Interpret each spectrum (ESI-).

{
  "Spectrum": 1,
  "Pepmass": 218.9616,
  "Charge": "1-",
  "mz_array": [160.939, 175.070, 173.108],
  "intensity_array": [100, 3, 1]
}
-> Composition C8H5Cl2O3-; not identified further. A better scan would help confirm this. Some main peaks are unassigned, so the spectrum may be mixed. Retention 3419 s. CE 35.

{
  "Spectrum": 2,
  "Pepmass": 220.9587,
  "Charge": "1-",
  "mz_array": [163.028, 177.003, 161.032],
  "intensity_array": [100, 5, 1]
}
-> Composition C8H5Cl2O3-; not identified further. The selected precursor is its M+2 isotope peak. Retention 3419 s. CE 35.

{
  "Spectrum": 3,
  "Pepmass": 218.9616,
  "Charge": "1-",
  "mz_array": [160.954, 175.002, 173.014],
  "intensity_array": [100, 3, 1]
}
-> Composition C8H5Cl2O3-; not identified further. A better scan would help confirm this. Some main peaks are unassigned, so the spectrum may be mixed. Retention 3420 s. CE 35.

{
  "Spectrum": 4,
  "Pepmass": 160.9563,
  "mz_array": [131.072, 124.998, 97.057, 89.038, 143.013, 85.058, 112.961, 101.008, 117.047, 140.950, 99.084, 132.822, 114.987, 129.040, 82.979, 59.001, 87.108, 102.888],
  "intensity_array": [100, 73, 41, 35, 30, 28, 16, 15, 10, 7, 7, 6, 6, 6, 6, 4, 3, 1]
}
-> Ion formula probably C6H3Cl2O-. Possibly formed in the source. Some main peaks are unassigned, so the spectrum may be mixed. Retention 3421 s. CE 35.

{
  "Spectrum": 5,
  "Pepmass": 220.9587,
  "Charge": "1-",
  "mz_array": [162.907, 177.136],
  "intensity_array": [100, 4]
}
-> Ion formula probably C8H5Cl2O3-. The selected precursor is its M+2 isotope peak. Retention 3421 s. CE 35.

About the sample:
Listed for the study as a whole: Jatropha curcas, blank sample
Mass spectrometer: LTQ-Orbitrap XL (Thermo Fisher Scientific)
Sample metadata: isolate: KDRI2022_SE15_JC0003; organism: Jatropha curcas; tissue: fruit
Study: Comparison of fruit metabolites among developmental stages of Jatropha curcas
